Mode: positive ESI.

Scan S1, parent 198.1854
ms2 = {57.0705: (1, "C4H9+"), 58.0656: (1, "C3H8N+"), 62.9823: 5, 71.0860: (1, "C5H11+"), 74.0968: (2, "C4H12N+"), 81.0702: (1, "C6H9+"), 86.0603: (15, "C4H8NO+"), 95.0856: (1, "C7H11+"), 128.9510: 2, 129.9793: 1, 135.9455: 1, 158.1544: (1, "C9H20NO+ loss of C3H4"), 172.0758: 1, 198.1855: (100, "C12H24NO+ (precursor)")}
Assignment: Likely formula C12H23NO ([M+H]+, ion C12H24NO+). (p = 0.88). RT = 4.6 min

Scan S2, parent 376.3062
ms2 = {83.0858: (17, "C6H11+"), 89.0599: 32, 93.0700: (11, "C7H9+"), 95.0857: (30, "C7H11+"), 107.0857: (25, "C8H11+"), 109.1014: (20, "C8H13+"), 121.1013: (23, "C9H13+"), 133.0861: 16, 135.1170: (100, "C10H15+"), 136.1204: 11, 149.1327: (11, "C11H17+"), 151.0967: (53, "C6H15O4+"), 153.1276: (16, "C10H17O+"), 191.1796: (24, "C14H23+")}
Assignment: Likely formula C20H38O5 ([M+NH4]+, ion C20H42NO5+). (p = 0.89). RT = 4.6 min

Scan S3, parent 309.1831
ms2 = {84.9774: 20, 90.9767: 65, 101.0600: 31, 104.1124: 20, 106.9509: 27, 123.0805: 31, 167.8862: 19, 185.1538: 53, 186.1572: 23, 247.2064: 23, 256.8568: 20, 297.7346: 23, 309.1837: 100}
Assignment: Best ion formula, uncertain: C16H30KO3+. Another ion of the same compound would help confirm this. Some main peaks are unassigned, so the spectrum may be mixed. RT = 4.6 min

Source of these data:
Instrument: Q Exactive
Study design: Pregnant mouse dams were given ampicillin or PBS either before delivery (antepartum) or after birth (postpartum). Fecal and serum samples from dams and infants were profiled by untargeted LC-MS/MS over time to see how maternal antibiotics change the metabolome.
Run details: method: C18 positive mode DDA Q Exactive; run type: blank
Data set: Maternal Infant Mouse Antibiotics
Accession: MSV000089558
